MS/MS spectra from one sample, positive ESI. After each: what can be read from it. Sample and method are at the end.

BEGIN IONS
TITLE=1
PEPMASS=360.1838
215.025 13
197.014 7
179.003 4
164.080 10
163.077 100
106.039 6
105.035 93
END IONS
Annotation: Ion formula probably C20H26NO5+. Another ion of the same compound would help confirm this. RT = 404 s.
Peak assignments: 105.035 C7H5O+; 163.077 C10H11O2+

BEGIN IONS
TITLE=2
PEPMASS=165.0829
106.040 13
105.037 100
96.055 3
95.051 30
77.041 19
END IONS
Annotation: Ion formula probably C10H11O2+. The selected precursor is its M+2 isotope peak. RT = 406 s

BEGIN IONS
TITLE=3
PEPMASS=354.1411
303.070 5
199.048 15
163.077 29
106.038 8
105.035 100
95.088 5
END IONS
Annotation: No annotation. RT = 406 s

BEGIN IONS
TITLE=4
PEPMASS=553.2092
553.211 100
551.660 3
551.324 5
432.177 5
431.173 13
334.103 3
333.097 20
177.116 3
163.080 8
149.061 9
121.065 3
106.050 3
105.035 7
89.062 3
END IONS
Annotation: Likely formula C28H34O10 ([M+Na]+, ion C28H34NaO10+). RT = 410 s.
Structure candidates for C28H34O10 [M+Na]+, most likely first: bis[2-(2-benzoyloxyethoxy)ethyl] hexanedioate, O=C(CCCCC(=O)OCCOCCOC(=O)c1ccccc1)OCCOCCOC(=O)c1ccccc1: 7%; O=C(CCC(=O)OCCOCCOC(=O)c1ccccc1)OCCCOCCCOC(=O)c1ccccc1 (in silico): 4%; not listed: 89%
Peak assignments: 105.035 C7H5O+; 121.065 C8H9O+; 149.061 C9H9O2+; 553.211 precursor

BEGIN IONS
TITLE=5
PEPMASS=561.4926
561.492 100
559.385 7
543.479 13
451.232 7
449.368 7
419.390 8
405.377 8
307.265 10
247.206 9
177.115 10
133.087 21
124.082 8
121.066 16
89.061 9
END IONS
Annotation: The ion is C36H65O4+. A better scan would help confirm this. RT = 412 s.
Peak assignments: 121.066 C8H9O+; 247.206 C17H27O+; 307.265 C20H35O2+; 405.377 C27H49O2+; 419.390 C28H51O2+; 449.368 C28H49O4+; 543.479 C36H63O3+; 561.492 precursor

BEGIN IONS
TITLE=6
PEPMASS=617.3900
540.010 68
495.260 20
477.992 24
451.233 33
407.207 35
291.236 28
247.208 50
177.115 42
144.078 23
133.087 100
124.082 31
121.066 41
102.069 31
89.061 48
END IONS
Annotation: By mass alone: 89.061 C4H9O2+. Often a marker: 89.061 (polyethylene glycol unit); isomers are possible. RT = 412 s

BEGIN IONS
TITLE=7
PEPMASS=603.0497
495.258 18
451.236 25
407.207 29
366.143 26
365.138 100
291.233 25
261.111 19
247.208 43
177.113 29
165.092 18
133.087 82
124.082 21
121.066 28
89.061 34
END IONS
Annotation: By mass alone: 89.061 C4H9O2+. Often a marker: 89.061 (polyethylene glycol unit); isomers are possible. RT = 413 s

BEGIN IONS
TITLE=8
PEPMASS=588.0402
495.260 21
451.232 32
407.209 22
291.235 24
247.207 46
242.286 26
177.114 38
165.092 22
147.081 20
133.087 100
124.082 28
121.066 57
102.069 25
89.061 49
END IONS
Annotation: By mass alone: 89.061 C4H9O2+. Often a marker: 89.061 (polyethylene glycol unit); isomers are possible. RT = 413 s

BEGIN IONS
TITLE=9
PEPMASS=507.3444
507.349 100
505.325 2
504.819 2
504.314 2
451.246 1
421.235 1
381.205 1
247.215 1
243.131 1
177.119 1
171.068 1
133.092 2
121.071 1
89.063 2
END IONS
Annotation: Ion formula probably C26H52O7P+. Another ion of the same compound would help confirm this. RT = 428 s

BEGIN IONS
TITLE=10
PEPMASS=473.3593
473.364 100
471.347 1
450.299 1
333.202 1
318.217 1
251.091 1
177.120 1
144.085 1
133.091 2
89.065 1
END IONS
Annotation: Ion formula probably C30H49O4+. A better scan would help confirm this. RT = 440 s

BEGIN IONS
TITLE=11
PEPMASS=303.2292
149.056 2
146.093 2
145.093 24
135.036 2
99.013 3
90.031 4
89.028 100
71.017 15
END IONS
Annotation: Formula candidates: C15H31N2O4+ 0.08. RT = 445 s

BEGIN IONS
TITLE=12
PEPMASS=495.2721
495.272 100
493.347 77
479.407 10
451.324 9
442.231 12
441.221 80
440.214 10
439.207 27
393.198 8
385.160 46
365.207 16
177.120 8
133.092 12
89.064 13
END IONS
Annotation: Ion formula probably C30H40O4P+. A better scan would help confirm this. RT = 484 s.
Structure candidates for C30H39O4P [M+H]+, most likely first: tris(4-tert-butylphenyl) phosphate, CC(C)(C)c1ccc(OP(=O)(Oc2ccc(C(C)(C)C)cc2)Oc2ccc(C(C)(C)C)cc2)cc1: 29%; tris[4-(2-methylpropyl)phenyl] phosphate, CC(C)Cc1ccc(OP(=O)(Oc2ccc(CC(C)C)cc2)Oc2ccc(CC(C)C)cc2)cc1: 9%; not listed: 62%
Peak assignments: 385.160 C22H26O4P+; 439.207 C26H32O4P+; 441.221 C26H34O4P+; 495.272 precursor

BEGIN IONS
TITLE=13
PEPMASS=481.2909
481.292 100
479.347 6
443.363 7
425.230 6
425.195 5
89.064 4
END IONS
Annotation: Ion formula probably C32H37N2O2+. A better scan would help confirm this. RT = 493 s

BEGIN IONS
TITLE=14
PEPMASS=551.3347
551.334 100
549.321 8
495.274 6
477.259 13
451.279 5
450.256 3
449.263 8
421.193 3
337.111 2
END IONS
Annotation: Likely formula C33H43FN2O4 ([M+H]+, ion C33H44FN2O4+). RT = 506 s.
Structure candidates for C33H43FN2O4 [M+H]+, most likely first: Cc1nc2c(cc(C3CCC(C)(C)CC3)n2C)c(-c2cc(F)c3c(c2C)CCCO3)c1C(OC(C)(C)C)C(=O)O: 43%; not listed: 57%
Peak assignments: 421.193 C25H26FN2O3+; 477.259 C29H34FN2O3+; 551.334 precursor

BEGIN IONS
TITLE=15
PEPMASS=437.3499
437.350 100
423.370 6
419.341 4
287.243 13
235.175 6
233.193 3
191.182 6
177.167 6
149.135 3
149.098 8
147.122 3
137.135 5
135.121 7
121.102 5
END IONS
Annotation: Losses from the precursor: H2O to 419.341. By mass alone: 121.102 C9H13+. RT = 534 s

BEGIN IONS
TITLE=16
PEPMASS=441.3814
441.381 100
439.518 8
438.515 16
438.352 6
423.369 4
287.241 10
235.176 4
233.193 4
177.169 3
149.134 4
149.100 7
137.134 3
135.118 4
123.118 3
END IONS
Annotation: Losses from the precursor: H2O to 423.369. By mass alone: 149.134 C11H17+, 137.134 C10H17+, 135.118 C10H15+, 123.118 C9H15+. RT = 535 s

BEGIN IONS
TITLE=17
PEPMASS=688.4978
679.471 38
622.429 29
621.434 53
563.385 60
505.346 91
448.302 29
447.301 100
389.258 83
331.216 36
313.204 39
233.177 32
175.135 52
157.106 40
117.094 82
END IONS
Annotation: Ion formula probably C37H70NO10+. Another ion of the same compound would help confirm this. RT = 540 s.
Peak assignments: 175.135 C9H19O3+; 233.177 C12H25O4+; 389.258 C20H37O7+; 447.301 C23H43O8+; 563.385 C29H55O10+; 621.434 C36H61O8+; 622.429 C35H60NO8+

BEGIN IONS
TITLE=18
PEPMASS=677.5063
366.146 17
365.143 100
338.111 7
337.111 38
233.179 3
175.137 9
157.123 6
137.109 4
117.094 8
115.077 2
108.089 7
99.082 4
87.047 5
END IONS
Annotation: Ion formula probably C37H70N2NaO7+. A better scan would help confirm this. RT = 540 s

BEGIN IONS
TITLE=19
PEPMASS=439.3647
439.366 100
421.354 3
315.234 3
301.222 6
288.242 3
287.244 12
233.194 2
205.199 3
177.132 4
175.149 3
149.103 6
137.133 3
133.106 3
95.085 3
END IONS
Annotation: Losses from the precursor: H2O to 421.354. Formula candidates: C24H47N4O3+ 0.23. RT = 545 s

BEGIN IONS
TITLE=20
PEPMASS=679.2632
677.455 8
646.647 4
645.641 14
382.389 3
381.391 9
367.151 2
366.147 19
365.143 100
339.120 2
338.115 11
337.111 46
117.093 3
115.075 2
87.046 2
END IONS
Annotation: Formula candidates: C37H40N2NaO9+ 0.09. RT = 547 s

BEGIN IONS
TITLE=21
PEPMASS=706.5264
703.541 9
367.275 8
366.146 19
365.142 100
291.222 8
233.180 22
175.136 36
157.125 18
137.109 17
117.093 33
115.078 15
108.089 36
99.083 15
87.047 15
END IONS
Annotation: Ion formula probably C41H73NO6P+. Another ion of the same compound would help confirm this. RT = 552 s

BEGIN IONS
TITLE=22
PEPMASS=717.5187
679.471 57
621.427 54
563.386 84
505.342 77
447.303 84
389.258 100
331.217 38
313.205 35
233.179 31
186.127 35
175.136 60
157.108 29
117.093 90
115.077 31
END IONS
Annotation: By mass alone: 115.077 C6H11O2+. RT = 553 s

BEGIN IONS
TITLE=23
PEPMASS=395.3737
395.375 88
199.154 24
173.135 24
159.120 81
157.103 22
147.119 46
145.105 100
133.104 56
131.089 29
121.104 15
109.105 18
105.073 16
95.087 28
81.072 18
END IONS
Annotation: By mass alone: 95.087 C7H11+. RT = 554 s

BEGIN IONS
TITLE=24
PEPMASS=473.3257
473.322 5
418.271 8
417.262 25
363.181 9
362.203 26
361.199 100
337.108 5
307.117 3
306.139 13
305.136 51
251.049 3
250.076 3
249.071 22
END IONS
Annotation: Losses from the precursor: C4H8 to 417.262. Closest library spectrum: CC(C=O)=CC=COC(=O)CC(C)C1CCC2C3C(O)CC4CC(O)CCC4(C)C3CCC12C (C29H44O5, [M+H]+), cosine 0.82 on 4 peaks; too weak to name it. RT = 557 s

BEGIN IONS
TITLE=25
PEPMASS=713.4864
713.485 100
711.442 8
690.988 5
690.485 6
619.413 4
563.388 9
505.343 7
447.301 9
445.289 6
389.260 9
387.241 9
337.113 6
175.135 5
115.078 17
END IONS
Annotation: No confident match or formula. RT = 559 s

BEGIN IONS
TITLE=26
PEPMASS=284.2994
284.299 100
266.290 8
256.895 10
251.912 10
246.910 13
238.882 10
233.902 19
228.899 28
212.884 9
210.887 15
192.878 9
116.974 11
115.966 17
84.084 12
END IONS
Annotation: Reads as inorganic or metal-containing ion. RT = 560 s

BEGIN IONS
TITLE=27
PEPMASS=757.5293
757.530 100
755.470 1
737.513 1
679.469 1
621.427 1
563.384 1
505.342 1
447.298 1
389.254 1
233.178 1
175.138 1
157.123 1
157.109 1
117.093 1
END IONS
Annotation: Ion formula probably C42H75N2NaO6P+. Another ion of the same compound would help confirm this. RT = 563 s.
Peak assignments: 157.123 C9H17O2+; 757.530 precursor

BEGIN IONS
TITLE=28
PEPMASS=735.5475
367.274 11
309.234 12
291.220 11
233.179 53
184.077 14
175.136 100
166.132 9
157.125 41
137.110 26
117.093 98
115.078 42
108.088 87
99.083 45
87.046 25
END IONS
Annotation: Ion formula probably C42H76N2O6P+. A better scan would help confirm this. RT = 563 s

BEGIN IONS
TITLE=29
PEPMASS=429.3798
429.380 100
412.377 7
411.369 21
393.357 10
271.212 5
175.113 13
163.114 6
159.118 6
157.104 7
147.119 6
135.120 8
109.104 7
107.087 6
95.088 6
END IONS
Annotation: Losses from the precursor: H2O to 411.369, 2 H2O to 393.357. By mass alone: 107.087 C8H11+. Formula candidates: C23H49N4O3+ 0.08. RT = 564 s

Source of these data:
Species: Homo sapiens
Acquired on: maXis
Preparation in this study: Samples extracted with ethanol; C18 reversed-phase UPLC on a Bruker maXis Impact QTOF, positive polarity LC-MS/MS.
Run details: method: C18 RP-UPLC maXis Impact positive mode; clinical group: healthy late preterm infant; material: skin swab
Tags: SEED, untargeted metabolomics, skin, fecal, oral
